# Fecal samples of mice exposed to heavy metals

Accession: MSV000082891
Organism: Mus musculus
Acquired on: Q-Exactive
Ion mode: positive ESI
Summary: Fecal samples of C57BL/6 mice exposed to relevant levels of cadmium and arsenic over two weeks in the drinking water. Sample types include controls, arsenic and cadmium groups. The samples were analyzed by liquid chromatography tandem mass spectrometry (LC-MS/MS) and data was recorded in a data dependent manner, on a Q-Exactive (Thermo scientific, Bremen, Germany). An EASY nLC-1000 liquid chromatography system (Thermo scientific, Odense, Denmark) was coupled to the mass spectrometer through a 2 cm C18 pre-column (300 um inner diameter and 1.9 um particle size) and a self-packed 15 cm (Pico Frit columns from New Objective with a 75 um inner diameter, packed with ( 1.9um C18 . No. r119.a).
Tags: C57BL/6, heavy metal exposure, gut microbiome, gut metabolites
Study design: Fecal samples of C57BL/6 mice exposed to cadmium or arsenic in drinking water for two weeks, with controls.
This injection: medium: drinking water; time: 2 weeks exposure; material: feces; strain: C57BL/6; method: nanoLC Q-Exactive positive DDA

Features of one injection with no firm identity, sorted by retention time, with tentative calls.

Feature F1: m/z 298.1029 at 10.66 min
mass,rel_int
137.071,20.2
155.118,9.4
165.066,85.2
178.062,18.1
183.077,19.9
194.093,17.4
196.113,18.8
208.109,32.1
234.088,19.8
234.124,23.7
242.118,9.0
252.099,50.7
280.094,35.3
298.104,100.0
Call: Best ion formula, uncertain: C12H16N3O6+. A better scan would help confirm this.
Fragment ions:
  137.071 C7H9N2O+
  165.066 C8H9N2O2+
  178.062 C8H8N3O2+
  183.077 C8H11N2O3+
  194.093 C9H12N3O2+
  208.109 C10H14N3O2+
  234.088 C11H12N3O3+
  252.099 C11H14N3O4+
  280.094 C12H14N3O5+
  298.104 C12H16N3O6+ (precursor)

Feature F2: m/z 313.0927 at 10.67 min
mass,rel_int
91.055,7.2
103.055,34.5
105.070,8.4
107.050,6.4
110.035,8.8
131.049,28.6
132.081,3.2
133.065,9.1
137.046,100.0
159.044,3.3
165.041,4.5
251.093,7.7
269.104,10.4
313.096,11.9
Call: Neutral losses: CO2 to 269.104. By mass alone: 110.035 C4H4N3O+, 107.050 C7H7O+, 105.070 C8H9+, 103.055 C8H7+, 91.055 C7H7+.

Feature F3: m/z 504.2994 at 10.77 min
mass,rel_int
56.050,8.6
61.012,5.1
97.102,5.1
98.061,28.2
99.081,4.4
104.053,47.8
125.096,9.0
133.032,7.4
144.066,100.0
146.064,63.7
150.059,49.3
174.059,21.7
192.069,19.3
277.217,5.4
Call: Ion C25H46NO7S+, likely [M+H]+ of C25H45NO7S; structure open.
Fragment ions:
  56.050 C3H6N+
  61.012 C2H5S+
  97.102 C7H13+
  98.061 C5H8NO+
  99.081 C6H11O+
  104.053 C4H10NS+
  125.096 C8H13O+
  133.032 C5H9O2S+
  144.066 C6H10NO3+
  146.064 C6H12NOS+
  150.059 C5H12NO2S+
  174.059 C7H12NO2S+
  192.069 C7H14NO3S+
  277.217 C18H29O2+

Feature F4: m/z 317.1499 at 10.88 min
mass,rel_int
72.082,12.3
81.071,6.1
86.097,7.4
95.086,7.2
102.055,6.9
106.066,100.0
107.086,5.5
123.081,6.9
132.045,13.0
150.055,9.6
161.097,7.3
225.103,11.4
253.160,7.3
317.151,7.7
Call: Best ion formula, uncertain: C17H21N2O4+. A better scan would help confirm this.
Fragment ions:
  72.082 C4H10N+
  81.071 C6H9+
  86.097 C5H12N+
  95.086 C7H11+
  102.055 C4H8NO2+
  106.066 C7H8N+
  107.086 C8H11+
  123.081 C8H11O+
  132.045 C8H6NO+
  150.055 C8H8NO2+
  161.097 C11H13O+
  225.103 C14H13N2O+
  317.151 C17H21N2O4+ (precursor)

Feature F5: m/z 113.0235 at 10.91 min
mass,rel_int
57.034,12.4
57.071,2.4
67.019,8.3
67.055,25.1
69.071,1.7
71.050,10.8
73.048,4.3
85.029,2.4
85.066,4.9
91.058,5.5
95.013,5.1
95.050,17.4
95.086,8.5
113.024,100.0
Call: Ion C5H5O3+, likely [M+H]+ of C5H4O3; structure open.

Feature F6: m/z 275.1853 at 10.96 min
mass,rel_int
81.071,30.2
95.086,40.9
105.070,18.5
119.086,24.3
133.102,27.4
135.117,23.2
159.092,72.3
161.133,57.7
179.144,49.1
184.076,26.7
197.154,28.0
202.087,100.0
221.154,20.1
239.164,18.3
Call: Ion C14H27O5+, likely [M+H]+ of C14H26O5; structure open.
Fragment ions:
  81.071 C6H9+
  95.086 C7H11+
  105.070 C8H9+
  119.086 C9H11+
  133.102 C10H13+
  135.117 C10H15+
  161.133 C12H17+
  179.144 C12H19O+
  197.154 C12H21O2+
  221.154 C14H21O2+
  239.164 C14H23O3+

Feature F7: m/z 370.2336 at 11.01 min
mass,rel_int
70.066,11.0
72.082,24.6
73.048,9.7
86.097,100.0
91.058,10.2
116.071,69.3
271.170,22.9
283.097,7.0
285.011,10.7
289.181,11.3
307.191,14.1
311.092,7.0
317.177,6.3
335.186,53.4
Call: Best ion formula, uncertain: C18H32N3O5+.
Fragment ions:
  70.066 C4H8N+
  72.082 C4H10N+
  86.097 C5H12N+
  116.071 C5H10NO2+
  271.170 C16H21N3O+•

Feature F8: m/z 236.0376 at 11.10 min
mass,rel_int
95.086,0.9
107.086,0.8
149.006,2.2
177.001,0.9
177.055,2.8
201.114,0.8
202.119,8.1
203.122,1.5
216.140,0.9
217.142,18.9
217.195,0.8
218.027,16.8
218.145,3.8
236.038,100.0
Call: Neutral losses: H2O to 218.027.

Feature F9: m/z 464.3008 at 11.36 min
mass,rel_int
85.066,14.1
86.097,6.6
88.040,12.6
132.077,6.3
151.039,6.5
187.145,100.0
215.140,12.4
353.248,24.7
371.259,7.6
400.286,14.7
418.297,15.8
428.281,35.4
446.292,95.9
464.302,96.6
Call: Ion C26H42NO6+, likely [M+H]+ of C26H41NO6; structure open.
Fragment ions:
  85.066 C5H9O+
  86.097 C5H12N+
  88.040 C3H6NO2+
  151.039 C8H7O3+
  353.248 C24H33O2+
  371.259 C24H35O3+
  400.286 C25H38NO3+
  418.297 C25H40NO4+
  428.281 C26H38NO4+
  446.292 C26H40NO5+
  464.302 C26H42NO6+ (precursor)

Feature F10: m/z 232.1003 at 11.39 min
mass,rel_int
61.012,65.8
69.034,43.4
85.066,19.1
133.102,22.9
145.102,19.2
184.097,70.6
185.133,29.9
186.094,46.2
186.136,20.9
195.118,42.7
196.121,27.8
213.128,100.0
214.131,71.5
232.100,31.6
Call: Best ion formula, uncertain: C10H18NO3S+.

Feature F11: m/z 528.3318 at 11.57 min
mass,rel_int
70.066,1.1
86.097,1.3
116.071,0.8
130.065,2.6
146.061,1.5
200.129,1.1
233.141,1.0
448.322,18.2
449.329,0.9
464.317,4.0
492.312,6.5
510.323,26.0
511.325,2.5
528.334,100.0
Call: Neutral losses: H2O to 510.323, 2 H2O to 492.312, CH2O2 + H2O to 464.317. Tentative formulas, best first: C31H46NO6+ 0.71; C24H51NO9P+ 0.22. If C31H46NO6+: fragment formulas: 510.323 C31H44NO5+, 492.312 C31H42NO4+, 464.317 C30H42NO3+, 448.322 C30H42NO2+, 200.129 C10H18NO3+, 146.061 C9H8NO+, 130.065 C9H8N+, 86.097 C5H12N+, 70.066 C4H8N+.

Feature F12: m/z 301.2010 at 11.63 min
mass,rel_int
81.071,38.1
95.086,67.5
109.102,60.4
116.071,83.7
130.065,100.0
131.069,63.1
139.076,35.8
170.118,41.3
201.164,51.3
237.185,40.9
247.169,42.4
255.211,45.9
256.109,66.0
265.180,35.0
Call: Neutral losses: 2 H2O to 265.180, 3 H2O to 247.169, CH2O2 + H2O to 237.185. By mass alone: 130.065 C9H8N+, 109.102 C8H13+, 95.086 C7H11+, 81.071 C6H9+.

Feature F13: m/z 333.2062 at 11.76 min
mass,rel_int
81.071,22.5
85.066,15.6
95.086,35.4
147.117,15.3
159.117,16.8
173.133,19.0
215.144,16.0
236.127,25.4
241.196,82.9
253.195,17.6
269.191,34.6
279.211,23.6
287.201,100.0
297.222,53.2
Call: Ion C20H29O4+, likely [M+H]+ of C20H28O4; structure open.
Chance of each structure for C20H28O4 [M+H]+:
  Gibberellin A12, C=C1CC23CC1CCC2C1(C)CCCC(C)(C(=O)O)C1C3C(=O)O (0.12)
  none of these (0.88)
Fragment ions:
  81.071 C6H9+
  85.066 C5H9O+
  95.086 C7H11+
  147.117 C11H15+
  159.117 C12H15+
  173.133 C13H17+
  215.144 C15H19O+
  241.196 C18H25+
  253.195 C19H25+
  269.191 C19H25O+
  287.201 C19H27O2+

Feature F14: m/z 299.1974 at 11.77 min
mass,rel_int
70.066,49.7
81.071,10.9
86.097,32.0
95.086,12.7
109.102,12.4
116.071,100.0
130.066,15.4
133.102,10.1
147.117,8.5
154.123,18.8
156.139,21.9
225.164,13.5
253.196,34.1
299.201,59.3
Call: By mass alone: 147.117 C11H15+, 133.102 C10H13+, 116.071 C5H10NO2+, 109.102 C8H13+, 95.086 C7H11+, 86.097 C5H12N+, 81.071 C6H9+, 70.066 C4H8N+.

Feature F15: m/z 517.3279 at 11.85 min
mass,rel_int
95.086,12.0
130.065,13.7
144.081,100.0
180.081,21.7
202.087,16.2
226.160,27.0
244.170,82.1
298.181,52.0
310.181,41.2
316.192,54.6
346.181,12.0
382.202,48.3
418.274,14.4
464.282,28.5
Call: Tentative formulas, best first: C29H45N2O6+ 0.53. If C29H45N2O6+: assigned ions: 464.282 C29H38NO4+, 418.274 C28H36NO2+, 316.192 C19H26NO3+, 310.181 C20H24NO2+, 298.181 C19H24NO2+, 244.170 C16H22NO+, 226.160 C16H20N+, 202.087 C12H12NO2+, 180.081 C13H10N+, 144.081 C10H10N+, 130.065 C9H8N+, 95.086 C7H11+.
